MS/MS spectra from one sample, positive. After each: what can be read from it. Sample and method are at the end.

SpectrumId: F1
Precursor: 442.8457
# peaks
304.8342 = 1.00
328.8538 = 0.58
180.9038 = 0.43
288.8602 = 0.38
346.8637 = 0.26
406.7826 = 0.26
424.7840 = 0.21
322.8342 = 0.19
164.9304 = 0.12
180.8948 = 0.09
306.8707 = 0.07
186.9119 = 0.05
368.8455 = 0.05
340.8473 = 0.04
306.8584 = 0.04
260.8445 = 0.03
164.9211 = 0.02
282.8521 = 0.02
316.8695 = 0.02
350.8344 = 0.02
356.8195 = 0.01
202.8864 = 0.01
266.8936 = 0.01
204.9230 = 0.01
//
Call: Likely inorganic or metal-containing ion. (p = 0.80). Retention time: 1.9 min.

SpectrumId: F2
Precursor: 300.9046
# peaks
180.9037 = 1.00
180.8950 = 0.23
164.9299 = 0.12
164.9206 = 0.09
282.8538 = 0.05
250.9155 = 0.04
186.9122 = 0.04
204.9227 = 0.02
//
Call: Likely inorganic or metal-containing ion. (p = 0.80). Retention time: 1.9 min.

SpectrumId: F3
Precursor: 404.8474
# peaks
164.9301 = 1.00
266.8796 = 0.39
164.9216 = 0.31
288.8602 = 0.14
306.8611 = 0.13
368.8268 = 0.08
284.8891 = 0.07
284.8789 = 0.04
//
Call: Likely inorganic or metal-containing ion. (p = 0.80). Retention time: 1.9 min.

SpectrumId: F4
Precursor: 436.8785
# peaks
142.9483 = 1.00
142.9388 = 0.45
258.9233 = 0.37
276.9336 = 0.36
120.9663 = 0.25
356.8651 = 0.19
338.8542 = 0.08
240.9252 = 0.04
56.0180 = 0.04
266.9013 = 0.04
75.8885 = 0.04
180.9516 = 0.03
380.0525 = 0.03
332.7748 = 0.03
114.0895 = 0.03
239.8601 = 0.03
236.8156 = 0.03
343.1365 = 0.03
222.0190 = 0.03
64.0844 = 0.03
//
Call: Likely inorganic or metal-containing ion. (p = 0.65). Retention time: 2.0 min.

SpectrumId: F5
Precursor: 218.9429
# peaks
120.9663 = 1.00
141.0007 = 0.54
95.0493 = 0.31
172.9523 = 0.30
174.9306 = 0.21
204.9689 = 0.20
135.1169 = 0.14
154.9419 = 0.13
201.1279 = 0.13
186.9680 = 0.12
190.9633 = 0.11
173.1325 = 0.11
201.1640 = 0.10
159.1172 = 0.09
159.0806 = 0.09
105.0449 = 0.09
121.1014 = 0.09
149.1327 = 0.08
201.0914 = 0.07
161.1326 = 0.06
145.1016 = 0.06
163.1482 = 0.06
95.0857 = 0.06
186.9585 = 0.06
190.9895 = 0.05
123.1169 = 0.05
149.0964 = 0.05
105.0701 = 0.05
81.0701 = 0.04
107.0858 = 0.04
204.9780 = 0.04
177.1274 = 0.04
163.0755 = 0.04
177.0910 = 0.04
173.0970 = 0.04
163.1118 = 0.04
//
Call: Precursor loses H3PO4 to 120.9663. Retention time: 2.0 min.

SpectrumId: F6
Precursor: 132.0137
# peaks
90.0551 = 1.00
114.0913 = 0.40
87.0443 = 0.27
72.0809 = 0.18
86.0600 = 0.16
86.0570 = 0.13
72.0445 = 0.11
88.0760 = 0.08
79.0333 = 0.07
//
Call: No annotation. Retention time: 2.0 min.

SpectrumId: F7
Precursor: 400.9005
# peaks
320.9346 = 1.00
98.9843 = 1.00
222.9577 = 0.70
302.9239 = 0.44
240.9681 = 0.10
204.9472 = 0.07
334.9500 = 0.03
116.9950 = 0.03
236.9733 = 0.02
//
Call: Likely inorganic or metal-containing ion. (p = 0.80). Retention time: 2.0 min.

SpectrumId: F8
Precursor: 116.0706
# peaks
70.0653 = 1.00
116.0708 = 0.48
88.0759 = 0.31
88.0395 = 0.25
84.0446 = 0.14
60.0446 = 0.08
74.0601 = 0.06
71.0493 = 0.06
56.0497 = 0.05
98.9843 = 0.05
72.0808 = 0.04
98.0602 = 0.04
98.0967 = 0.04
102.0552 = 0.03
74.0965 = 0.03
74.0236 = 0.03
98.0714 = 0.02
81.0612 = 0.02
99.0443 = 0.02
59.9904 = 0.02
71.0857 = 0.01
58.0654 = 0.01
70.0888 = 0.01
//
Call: Likely Proline, O=C(O)C1CCCN1 (C5H9NO2, [M+H]+). (p = 0.77). Retention time: 2.0 min.
Candidates for C5H9NO2 [M+H]+, with the chance of each: Proline, O=C(O)C1CCCN1 0.77; something else 0.23
Peaks: 56.0497 C3H6N+ loss of C2H4O2; 60.0446 C2H6NO+ loss of C3H4O; 70.0653 C4H8N+ pyrrolinium (proline/pyrrolidine immonium); 71.0493 C4H7O+ loss of CH3NO; 72.0808 C4H10N+ loss of CO2; 74.0601 C3H8NO+ loss of C2H2O; 84.0446 C4H6NO+ loss of CH4O; 88.0395 C3H6NO2+ loss of C2H4; 88.0759 C4H10NO+ loss of CO; 116.0708 C5H10NO2+ (precursor)

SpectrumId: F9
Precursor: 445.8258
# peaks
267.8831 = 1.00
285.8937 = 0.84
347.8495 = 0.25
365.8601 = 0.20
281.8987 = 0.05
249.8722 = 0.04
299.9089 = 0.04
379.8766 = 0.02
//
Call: Likely inorganic or metal-containing ion. (p = 0.80). Retention time: 2.1 min.

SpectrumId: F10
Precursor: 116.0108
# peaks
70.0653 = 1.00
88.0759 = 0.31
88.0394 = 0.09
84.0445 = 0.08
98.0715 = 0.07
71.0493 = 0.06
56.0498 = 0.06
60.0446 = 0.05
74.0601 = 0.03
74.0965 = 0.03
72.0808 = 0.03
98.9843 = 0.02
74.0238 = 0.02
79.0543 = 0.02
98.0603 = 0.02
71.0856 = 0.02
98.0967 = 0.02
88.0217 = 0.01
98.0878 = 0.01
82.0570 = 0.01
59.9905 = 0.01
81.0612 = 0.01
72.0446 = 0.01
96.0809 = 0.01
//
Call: Not annotated. Retention time: 2.1 min.

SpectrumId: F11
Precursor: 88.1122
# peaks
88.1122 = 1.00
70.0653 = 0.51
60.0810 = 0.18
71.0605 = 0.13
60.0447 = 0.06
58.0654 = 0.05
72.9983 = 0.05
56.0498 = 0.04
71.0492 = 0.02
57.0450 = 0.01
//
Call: C5H14N+; most likely C5H13N as [M+H]+. No structure assigned. Retention time: 2.2 min.

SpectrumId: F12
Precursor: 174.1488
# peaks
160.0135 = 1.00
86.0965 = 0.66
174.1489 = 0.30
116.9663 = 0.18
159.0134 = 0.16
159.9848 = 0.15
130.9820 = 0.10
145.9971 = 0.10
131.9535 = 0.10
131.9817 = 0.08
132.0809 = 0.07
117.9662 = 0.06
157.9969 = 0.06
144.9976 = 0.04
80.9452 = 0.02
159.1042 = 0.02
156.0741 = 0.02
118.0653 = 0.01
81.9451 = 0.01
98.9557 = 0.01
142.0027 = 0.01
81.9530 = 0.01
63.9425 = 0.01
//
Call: C9H20NO2+; most likely C9H19NO2 as [M+H]+. No structure assigned. Retention time: 3.6 min.

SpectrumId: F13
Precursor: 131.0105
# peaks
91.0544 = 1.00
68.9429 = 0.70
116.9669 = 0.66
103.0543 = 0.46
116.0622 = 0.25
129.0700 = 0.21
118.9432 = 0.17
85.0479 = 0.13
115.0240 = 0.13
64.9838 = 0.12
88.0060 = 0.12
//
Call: Not annotated. Retention time: 4.8 min.

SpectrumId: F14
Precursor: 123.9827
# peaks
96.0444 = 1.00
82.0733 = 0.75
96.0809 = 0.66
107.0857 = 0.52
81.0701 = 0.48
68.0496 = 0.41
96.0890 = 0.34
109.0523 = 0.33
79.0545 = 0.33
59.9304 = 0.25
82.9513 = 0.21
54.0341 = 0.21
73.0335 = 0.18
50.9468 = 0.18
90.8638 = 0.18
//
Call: No confident match or formula. Retention time: 5.1 min.

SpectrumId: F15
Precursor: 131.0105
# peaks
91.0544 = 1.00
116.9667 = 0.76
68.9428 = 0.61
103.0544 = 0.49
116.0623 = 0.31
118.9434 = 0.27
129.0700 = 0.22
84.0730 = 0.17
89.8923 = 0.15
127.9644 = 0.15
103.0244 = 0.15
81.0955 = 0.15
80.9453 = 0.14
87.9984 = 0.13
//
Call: Unknown. Retention time: 5.4 min.

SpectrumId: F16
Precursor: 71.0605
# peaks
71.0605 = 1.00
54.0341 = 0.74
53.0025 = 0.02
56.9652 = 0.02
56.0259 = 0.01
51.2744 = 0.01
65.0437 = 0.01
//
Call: [M+H]+ of C3H6N2; a weak lead is Aminopropionitrile, N#CCCN or something close to it. (p = 0.51). Retention time: 5.5 min.
Candidates for C3H6N2 [M+H]+, with the chance of each: Aminopropionitrile, N#CCCN 0.48; something else 0.52
Peaks: 54.0341 C3H4N+ loss of NH3; 71.0605 C3H7N2+ (precursor)

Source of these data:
Instrument: Q Exactive HF
Material: river surface water
Method: LC-HRMS Q Exactive HF, positive mode
Setting: river, Luxembourg monitoring
Extract: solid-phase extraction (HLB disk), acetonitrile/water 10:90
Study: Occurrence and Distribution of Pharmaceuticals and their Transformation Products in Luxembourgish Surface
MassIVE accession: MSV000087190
